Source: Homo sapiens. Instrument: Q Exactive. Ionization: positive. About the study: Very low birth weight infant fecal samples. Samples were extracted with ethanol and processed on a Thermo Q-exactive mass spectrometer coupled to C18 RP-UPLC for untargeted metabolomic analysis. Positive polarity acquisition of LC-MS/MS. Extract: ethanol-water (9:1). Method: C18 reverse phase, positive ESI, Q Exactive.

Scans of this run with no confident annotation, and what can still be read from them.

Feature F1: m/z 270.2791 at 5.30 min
strong (>30%): 270.279 [C17H36NO+ precursor]
medium (5-30%): 57.070 [C4H9+] 71.086 [C5H11+] 85.101 [C6H13+] 135.003 184.889
weak (<5%): 80.948 90.977 95.085 [C7H11+] 115.963 124.087 133.982 156.011 230.142
Result: Best ion formula, uncertain: C17H36NO+. Confidence 0.88.

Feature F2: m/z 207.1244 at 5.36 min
strong (>30%): 165.114 [C8H13N4+ (loss of C2H2O)] 207.124 [C10H15N4O+ precursor]
medium (5-30%): 83.061 [C4H7N2+] 115.964 124.087 [C6H10N3+ (loss of C4H5NO)] 148.087 [C8H10N3+ (loss of C2H5NO)] 149.071 [C8H9N2O+ (loss of C2H6N2)] 166.098 [C8H12N3O+ (loss of C2H3N)] 166.117 190.097 [C10H12N3O+ (loss of NH3)]
weak (<5%): 80.948 125.071 [C6H9N2O+ (loss of C4H6N2)]
Result: C10H15N4O+; most likely C10H14N4O as [M+H]+. No structure assigned. Confidence 0.78.

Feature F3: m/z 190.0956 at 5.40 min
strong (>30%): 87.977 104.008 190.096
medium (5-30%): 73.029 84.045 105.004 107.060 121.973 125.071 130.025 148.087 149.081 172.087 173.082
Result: Small ions: 84.045 C4H6NO+. Commonly read as 84.045 (glutamate or glutamine fragment), though other structures fit.

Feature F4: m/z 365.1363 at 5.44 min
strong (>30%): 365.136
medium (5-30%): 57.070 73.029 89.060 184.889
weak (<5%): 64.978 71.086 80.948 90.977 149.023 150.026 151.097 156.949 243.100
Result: Best ion formula, uncertain: C20H22NaO5+. Another ion of the same compound would help confirm this.

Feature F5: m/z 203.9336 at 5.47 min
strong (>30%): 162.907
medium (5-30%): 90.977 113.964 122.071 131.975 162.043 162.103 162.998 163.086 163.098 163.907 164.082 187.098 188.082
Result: Reads as inorganic or metal-containing ion. A better scan would help confirm this. Confidence 0.78.

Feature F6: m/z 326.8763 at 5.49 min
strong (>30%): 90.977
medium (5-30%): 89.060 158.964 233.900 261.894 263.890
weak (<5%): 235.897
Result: Reads as inorganic or metal-containing ion. Confidence 0.80.
